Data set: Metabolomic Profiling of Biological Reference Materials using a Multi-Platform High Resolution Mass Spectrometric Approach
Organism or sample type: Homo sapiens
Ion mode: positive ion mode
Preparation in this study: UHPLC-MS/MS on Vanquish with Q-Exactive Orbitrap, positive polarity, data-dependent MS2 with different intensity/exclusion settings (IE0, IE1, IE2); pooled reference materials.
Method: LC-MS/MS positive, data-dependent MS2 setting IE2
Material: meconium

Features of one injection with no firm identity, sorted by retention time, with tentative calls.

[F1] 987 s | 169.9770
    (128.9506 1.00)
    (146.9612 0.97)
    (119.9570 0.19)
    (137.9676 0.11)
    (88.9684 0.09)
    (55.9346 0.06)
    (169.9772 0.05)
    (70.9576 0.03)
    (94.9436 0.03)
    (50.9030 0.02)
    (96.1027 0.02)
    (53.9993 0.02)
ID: Likely inorganic or metal-containing ion.

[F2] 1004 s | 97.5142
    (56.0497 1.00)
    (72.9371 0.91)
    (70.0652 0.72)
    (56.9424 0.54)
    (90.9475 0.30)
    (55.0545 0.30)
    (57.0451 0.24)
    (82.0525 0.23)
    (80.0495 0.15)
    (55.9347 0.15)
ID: Unassigned.

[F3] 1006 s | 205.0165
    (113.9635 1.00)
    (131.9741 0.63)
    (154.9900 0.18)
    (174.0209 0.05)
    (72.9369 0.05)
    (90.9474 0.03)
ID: Likely inorganic or metal-containing ion.

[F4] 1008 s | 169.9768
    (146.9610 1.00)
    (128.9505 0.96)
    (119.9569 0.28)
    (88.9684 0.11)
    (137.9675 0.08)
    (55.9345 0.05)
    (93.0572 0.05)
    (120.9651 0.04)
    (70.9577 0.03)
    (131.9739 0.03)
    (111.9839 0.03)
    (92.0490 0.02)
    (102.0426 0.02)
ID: Likely inorganic or metal-containing ion.

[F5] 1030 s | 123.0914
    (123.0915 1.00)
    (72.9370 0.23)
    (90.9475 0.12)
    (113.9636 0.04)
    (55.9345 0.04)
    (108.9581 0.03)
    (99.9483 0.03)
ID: Best ion formula, uncertain: C7H11N2+. The call may need more than this one scan.

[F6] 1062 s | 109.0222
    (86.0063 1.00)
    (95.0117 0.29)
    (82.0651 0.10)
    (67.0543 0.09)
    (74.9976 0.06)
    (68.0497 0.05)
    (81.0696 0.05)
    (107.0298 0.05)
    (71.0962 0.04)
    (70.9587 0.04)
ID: Unknown.

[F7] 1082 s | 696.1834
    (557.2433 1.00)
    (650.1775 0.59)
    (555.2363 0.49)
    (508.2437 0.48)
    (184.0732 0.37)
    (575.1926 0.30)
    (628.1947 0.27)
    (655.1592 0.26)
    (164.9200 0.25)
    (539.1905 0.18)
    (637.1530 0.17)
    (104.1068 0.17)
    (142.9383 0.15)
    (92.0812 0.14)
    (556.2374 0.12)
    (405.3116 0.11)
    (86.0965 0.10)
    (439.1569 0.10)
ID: Losses from the precursor: CH2O2 to 650.1775. Fragments with one fitting formula: 104.1068 C5H14NO+, 86.0965 C5H12N+. Commonly read as 104.1068 (choline), though other structures fit.

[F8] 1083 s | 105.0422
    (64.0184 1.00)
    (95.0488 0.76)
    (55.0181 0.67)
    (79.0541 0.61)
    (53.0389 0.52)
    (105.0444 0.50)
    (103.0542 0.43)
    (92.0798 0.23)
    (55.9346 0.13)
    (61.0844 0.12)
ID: Composition C4H6N2Na+; not identified further. Another ion of the same compound would help confirm this.

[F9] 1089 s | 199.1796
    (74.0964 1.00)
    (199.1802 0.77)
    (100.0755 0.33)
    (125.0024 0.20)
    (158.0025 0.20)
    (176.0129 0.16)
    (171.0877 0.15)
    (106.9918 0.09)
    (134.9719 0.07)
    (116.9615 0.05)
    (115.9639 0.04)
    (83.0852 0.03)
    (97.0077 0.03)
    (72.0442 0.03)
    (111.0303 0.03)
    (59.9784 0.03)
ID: Best ion formula, uncertain: C11H23N2O+.
Structure candidates for C11H22N2O [M+H]+, most likely first: 3-cyclohexyl-1,1-diethylurea, CCN(CC)C(=O)NC1CCCCC1, p=38%; other, p=62%
Peak assignments: 199.1802 C11H23N2O+ precursor; 100.0755 C5H10NO+ loss of C6H13N; 74.0964 C4H12N+

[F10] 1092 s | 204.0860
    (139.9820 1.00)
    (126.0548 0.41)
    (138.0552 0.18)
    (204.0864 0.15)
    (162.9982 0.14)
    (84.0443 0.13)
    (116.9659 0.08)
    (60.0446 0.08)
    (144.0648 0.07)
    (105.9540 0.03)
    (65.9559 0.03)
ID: Composition C8H14NO5+; not identified further. Much of the strong signal is not assigned to this ion.

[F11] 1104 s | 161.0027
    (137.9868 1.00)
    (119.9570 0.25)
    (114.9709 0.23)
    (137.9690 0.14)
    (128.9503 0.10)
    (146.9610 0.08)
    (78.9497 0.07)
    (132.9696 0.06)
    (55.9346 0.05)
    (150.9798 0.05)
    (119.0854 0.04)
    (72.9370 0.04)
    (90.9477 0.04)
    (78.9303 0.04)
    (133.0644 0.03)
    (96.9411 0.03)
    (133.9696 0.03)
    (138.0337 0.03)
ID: Likely inorganic or metal-containing ion.

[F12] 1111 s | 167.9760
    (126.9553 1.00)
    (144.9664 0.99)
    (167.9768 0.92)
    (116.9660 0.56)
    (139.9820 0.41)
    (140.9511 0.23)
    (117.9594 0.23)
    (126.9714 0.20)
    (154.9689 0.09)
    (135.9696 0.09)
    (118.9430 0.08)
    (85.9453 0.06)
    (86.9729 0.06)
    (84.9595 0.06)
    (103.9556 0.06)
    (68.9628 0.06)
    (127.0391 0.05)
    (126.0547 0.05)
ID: Likely inorganic or metal-containing ion.

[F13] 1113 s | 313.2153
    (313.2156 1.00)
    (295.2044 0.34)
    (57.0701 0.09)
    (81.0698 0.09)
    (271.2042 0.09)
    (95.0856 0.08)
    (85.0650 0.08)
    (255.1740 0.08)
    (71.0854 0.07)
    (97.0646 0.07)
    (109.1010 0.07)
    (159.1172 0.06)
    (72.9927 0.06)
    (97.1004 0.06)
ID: [M+H]+ of C21H28O2, probably dydrogesterone, CC(=O)C1CCC2C3C=CC4=CC(=O)CCC4(C)C3CCC12C. Class: Steroids and steroid derivatives.
Structure candidates, most likely first: dydrogesterone, CC(=O)C1CCC2C3C=CC4=CC(=O)CCC4(C)C3CCC12C as [M+H]+, p=80%; 6beta-hydroxyprogesterone, CC(=O)C1CCC2C3CC(O)C4=CC(=O)CCC4(C)C3CCC12C as [M+H-H2O]+, p=5%; other, p=15%
Peak assignments: 313.2156 C21H29O2+ precursor; 295.2044 C21H27O+ loss of H2O; 271.2042 C19H27O+ loss of C2H2O; 255.1740 C18H23O+ loss of C3H6O; 159.1172 C12H15+; 109.1010 C8H13+; 97.1004 C7H13+; 97.0646 C6H9O+; 95.0856 C7H11+; 85.0650 C5H9O+; 81.0698 C6H9+; 71.0854 C5H11+; 57.0701 C4H9+

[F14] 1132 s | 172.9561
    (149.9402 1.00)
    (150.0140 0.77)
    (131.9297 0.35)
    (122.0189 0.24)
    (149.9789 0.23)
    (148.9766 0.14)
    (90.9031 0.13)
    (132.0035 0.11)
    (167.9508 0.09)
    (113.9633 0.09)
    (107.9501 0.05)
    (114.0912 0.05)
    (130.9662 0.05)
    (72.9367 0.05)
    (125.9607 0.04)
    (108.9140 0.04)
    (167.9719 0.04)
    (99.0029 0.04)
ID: Likely inorganic or metal-containing ion.
